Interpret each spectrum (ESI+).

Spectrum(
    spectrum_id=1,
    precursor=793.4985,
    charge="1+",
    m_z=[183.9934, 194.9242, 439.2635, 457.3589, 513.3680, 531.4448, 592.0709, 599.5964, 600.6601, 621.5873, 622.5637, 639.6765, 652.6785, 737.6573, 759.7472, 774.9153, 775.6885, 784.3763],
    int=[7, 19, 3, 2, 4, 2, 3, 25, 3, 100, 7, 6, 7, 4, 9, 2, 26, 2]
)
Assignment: The ion is C42H75NaO10P+. A better scan would help confirm this. Much of the strong signal is not assigned to this ion. RT = 2471 s

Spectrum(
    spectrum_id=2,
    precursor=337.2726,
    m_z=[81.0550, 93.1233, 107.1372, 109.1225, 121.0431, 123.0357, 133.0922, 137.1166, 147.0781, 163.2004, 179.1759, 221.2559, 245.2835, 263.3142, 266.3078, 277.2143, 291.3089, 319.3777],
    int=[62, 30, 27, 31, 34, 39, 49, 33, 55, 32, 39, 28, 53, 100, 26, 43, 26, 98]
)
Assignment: The ion is C21H37O3+. A better scan would help confirm this. Much of the strong signal is not assigned to this ion. RT = 2374 s

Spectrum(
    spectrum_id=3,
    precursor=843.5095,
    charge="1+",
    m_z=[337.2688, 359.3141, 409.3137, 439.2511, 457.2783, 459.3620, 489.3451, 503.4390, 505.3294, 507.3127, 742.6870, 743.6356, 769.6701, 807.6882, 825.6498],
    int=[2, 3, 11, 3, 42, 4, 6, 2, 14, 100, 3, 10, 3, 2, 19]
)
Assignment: Best ion formula, uncertain: C46H77NaO10P+. A better scan would help confirm this. RT = 2383 s

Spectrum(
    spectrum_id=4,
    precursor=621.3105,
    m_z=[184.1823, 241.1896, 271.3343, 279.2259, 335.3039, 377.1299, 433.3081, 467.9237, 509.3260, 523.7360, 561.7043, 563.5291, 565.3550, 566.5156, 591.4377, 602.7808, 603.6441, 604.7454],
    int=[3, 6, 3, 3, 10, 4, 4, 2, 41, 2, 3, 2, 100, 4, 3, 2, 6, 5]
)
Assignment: The ion is C33H51O7P2+. A better scan would help confirm this. Much of the strong signal is not assigned to this ion. RT = 2353 s

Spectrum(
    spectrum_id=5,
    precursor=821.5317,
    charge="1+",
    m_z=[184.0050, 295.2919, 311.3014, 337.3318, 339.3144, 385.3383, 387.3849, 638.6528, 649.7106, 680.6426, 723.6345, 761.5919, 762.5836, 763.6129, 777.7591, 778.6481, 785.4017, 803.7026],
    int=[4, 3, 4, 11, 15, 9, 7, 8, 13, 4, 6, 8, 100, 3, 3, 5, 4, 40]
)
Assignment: Best ion formula, uncertain: C46H78O10P+. Another ion of the same compound would help confirm this. Much of the strong signal is not assigned to this ion. RT = 2399 s

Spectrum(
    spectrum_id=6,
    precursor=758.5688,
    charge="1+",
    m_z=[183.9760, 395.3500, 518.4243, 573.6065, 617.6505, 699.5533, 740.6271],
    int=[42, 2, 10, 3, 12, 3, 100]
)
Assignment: Best ion formula, uncertain: C42H81NO8P+. Much of the strong signal is not assigned to this ion. RT = 2443 s

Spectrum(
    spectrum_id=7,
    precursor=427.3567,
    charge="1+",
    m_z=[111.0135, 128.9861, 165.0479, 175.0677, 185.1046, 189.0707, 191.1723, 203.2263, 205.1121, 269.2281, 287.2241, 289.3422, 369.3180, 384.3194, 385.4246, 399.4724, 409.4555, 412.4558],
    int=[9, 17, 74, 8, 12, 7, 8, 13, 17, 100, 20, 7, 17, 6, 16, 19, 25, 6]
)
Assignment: Best ion formula, uncertain: C29H47O2+. A better scan would help confirm this. Much of the strong signal is not assigned to this ion. RT = 2401 s

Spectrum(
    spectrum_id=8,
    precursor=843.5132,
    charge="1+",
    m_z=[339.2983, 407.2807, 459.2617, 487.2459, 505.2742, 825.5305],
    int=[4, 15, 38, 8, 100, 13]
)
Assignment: Best ion formula, uncertain: C46H77NaO10P+. A better scan would help confirm this. RT = 2441 s

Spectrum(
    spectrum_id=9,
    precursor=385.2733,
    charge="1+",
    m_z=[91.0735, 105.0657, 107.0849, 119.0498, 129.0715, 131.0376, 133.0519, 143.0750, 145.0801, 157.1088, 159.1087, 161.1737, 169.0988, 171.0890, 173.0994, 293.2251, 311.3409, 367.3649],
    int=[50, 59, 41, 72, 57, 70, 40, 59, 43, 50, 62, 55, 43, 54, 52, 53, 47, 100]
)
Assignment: Best ion formula, uncertain: C25H37O3+. Much of the strong signal is not assigned to this ion. RT = 2415 s

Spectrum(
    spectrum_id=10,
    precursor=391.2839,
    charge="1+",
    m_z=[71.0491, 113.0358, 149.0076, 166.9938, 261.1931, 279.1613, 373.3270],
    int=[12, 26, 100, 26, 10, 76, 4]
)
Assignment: Best ion formula, uncertain: C24H39O4+. Much of the strong signal is not assigned to this ion. RT = 2469 s

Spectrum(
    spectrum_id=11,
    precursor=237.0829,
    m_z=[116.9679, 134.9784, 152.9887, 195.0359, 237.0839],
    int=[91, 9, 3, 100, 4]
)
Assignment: Likely calcium adduct ion: CaC8H21O3S+. Estimated probability 0.93. RT = 2436 s

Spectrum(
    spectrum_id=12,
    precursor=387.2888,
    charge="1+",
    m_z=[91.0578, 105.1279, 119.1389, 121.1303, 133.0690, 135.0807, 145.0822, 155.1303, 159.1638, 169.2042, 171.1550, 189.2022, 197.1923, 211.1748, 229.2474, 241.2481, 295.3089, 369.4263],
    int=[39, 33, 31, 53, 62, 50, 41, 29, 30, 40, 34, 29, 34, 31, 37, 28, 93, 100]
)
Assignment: Best ion formula, uncertain: C25H39O3+. Much of the strong signal is not assigned to this ion. RT = 2392 s

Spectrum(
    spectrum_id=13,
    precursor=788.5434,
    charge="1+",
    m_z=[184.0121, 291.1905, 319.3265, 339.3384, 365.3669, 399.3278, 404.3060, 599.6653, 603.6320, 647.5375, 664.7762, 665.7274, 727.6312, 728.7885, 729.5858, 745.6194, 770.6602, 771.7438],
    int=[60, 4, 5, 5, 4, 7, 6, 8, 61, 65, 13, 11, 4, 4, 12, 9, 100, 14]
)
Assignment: Best ion formula, uncertain: C42H79NO10P+. Much of the strong signal is not assigned to this ion. RT = 2451 s

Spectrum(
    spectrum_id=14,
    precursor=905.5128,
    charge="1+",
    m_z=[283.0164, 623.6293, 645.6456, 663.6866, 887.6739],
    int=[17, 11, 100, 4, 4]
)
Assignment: Best ion formula, uncertain: C47H79NaO13P+. Much of the strong signal is not assigned to this ion. RT = 2488 s

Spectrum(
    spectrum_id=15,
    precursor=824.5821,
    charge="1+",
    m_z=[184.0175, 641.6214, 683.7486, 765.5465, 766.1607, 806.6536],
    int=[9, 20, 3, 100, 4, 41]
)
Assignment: Best ion formula, uncertain: C46H83NO9P+. A better scan would help confirm this. Estimated probability 0.75. RT = 2473 s.
Peak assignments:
641.6214 C44H81O2+
765.5465 C44H78O8P+ loss of C2H5NO

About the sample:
Organism: Papio anubis
Mass spectrometer: LTQ Orbitrap Velos (Thermo Scientific)
Material: fetal cardiac tissue
Title: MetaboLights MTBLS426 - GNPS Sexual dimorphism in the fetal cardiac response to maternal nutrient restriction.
Keywords: Papio anubis
